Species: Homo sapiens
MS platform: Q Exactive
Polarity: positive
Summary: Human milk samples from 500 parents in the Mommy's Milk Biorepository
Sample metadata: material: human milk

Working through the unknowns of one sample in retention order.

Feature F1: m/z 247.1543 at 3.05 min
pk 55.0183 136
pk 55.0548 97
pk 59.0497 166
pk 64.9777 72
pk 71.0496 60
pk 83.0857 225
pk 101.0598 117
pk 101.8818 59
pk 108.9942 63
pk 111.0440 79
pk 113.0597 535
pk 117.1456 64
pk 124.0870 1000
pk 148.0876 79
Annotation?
Ion C12H23O5+, likely [M+H]+ of C12H22O5; structure open. This scan alone may not settle the call. (p = 0.92).
Peak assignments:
- 55.0183 C3H3O+
- 55.0548 C4H7+
- 59.0497 C3H7O+
- 71.0496 C4H7O+
- 83.0857 C6H11+
- 101.0598 C5H9O2+
- 111.0440 C6H7O2+
- 113.0597 C6H9O2+
Structure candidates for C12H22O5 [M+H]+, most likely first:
- 6-(3-hydroxyhexoxy)-6-oxohexanoic acid, CCCC(O)CCOC(=O)CCCCC(=O)O (5%)
- 6-(4-hydroxyhexoxy)-6-oxohexanoic acid, CCC(O)CCCOC(=O)CCCCC(=O)O (5%)
- 6-(6-hydroxyhexoxy)-6-oxohexanoic acid, O=C(O)CCCCC(=O)OCCCCCCO (in silico) (4%)
- 6-(5-hydroxyhexoxy)-6-oxohexanoic acid, CC(O)CCCCOC(=O)CCCCC(=O)O (4%)
- something else (82%)

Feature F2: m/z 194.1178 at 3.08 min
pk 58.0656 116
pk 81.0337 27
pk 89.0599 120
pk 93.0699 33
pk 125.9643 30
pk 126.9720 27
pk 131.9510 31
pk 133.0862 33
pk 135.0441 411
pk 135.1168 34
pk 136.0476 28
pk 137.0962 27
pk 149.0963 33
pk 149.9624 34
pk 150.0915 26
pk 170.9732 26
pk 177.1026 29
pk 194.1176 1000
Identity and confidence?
Best ion formula, uncertain: C11H16NO2+. (p = 0.66).
Peak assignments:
- 58.0656 C3H8N+
- 81.0337 C5H5O+
- 93.0699 C7H9+
- 135.0441 C8H7O2+
- 135.1168 C10H15+
- 137.0962 C9H13O+
- 149.0963 C10H13O+
- 150.0915 C9H12NO+
- 194.1176 C11H16NO2+ (precursor)
Structure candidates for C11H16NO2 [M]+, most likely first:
- (3-carboxyphenyl)methyl-trimethylazanium, C[N+](C)(C)Cc1cccc(C(=O)O)c1 (42%)
- (4-carboxyphenyl)methyl-trimethylazanium, C[N+](C)(C)Cc1ccc(C(=O)O)cc1 (5%)
- something else (53%)

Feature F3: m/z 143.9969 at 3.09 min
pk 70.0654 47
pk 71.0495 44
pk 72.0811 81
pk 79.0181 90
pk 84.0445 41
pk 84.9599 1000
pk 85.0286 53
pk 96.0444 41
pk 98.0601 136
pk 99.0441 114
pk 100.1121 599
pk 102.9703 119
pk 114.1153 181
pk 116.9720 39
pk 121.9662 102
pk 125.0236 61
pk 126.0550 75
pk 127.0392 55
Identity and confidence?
Reads as inorganic or metal-containing ion. This scan alone may not settle the call. (p = 0.78)

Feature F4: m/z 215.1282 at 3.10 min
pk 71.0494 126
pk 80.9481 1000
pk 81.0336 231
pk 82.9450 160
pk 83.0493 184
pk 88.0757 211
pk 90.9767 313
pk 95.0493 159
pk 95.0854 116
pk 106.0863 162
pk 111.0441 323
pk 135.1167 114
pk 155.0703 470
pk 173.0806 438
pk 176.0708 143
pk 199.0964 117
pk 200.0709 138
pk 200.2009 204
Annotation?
Best ion formula, uncertain: C11H19O4+. This scan alone may not settle the call. Some main peaks are unassigned, so the spectrum may be mixed.

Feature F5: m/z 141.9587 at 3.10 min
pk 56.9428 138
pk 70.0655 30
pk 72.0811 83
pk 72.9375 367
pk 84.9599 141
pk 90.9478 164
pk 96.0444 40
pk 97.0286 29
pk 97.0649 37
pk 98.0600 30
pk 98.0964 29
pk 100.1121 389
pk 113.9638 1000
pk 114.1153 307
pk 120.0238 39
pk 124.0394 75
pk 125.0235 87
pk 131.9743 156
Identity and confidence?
Reads as inorganic or metal-containing ion. (p = 0.80)

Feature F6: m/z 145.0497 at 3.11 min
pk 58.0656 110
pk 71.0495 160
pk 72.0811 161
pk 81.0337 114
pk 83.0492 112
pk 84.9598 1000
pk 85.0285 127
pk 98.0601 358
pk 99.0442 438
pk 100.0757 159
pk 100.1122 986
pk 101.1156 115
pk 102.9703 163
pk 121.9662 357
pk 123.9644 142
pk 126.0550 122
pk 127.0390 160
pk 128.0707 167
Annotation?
Composition C6H9O4+; not identified further. Some main peaks are unassigned, so the spectrum may be mixed.

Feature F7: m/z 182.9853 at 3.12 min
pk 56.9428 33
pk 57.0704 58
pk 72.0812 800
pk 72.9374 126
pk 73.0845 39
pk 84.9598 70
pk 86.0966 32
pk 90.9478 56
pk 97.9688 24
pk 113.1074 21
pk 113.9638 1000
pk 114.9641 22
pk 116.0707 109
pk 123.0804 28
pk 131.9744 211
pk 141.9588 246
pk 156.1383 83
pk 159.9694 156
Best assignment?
Reads as iron adduct ion (FeC5H7N2O2+). (p = 0.82)

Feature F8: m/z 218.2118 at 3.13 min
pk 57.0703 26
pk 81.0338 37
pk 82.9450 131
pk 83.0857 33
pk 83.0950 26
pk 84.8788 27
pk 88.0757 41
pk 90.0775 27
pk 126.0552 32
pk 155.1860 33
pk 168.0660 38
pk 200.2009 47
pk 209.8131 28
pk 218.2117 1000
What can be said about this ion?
Ion C12H28NO2+, likely [M+H]+ of C12H27NO2; structure open.
